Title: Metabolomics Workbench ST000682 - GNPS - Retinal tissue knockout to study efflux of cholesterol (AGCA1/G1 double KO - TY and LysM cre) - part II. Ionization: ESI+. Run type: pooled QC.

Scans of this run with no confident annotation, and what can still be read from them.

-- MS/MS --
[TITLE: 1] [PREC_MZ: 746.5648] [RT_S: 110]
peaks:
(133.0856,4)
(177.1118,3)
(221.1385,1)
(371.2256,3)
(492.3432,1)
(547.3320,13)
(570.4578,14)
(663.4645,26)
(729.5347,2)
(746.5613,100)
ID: Best ion formula, uncertain: C37H80NO13+.

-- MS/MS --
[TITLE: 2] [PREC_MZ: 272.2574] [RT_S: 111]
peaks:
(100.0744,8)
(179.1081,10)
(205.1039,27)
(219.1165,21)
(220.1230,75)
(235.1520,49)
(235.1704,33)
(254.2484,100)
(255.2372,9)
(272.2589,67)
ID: Composition C16H34NO2+; not identified further. Some main peaks are unassigned, so the spectrum may be mixed.

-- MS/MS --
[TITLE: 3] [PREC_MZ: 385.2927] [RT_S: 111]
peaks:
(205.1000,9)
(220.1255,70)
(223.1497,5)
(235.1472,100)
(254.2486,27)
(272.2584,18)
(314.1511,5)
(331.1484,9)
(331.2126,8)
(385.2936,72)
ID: Composition C20H42NaO5+; not identified further. This ion alone may not settle the call. Some main peaks are unassigned, so the spectrum may be mixed.

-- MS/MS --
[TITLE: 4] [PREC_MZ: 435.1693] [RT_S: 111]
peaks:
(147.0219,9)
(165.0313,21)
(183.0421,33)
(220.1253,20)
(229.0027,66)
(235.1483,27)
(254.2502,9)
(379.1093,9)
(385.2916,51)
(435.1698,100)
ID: Ion C19H33O7P2+, likely [M+H]+ of C19H32O7P2; structure open. This scan alone may not settle the call. Estimated probability 0.75.
Structure candidates for C19H32O7P2 [M+H]+, most likely first: CC(C)(C)c1ccc(OP2OCC(CO)(COP(O)O)CO2)c(C(C)(C)C)c1 (in silico) 0.13; not listed 0.87
Assigned peaks: 435.1698: C19H33O7P2+ precursor; 379.1093: C15H25O7P2+ loss of C4H8; 235.1483: C18H19+; 229.0027: C5H11O6P2+; 220.1253: C17H16+•; 165.0313: C5H10O4P+

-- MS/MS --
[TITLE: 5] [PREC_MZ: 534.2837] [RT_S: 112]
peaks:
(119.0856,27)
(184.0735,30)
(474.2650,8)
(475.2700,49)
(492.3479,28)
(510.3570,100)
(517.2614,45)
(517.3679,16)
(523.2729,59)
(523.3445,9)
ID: Fragments with one fitting formula: 119.0856 C9H11+.

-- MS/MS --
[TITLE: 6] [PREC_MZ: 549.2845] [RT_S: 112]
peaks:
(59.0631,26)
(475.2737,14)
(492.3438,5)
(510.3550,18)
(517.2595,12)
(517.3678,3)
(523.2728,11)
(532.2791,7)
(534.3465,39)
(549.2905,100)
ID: Losses from the precursor: CH4O to 517.2595.

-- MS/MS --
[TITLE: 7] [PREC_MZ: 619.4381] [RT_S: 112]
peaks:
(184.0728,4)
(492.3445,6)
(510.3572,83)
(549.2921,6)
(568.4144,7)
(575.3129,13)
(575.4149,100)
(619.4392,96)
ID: Best ion formula, uncertain: C31H64NaO10+. This ion alone may not settle the call.

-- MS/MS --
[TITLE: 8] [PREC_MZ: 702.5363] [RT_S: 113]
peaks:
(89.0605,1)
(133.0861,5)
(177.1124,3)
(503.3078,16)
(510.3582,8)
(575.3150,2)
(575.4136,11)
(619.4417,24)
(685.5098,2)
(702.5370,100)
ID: Best ion formula, uncertain: C35H76NO12+.
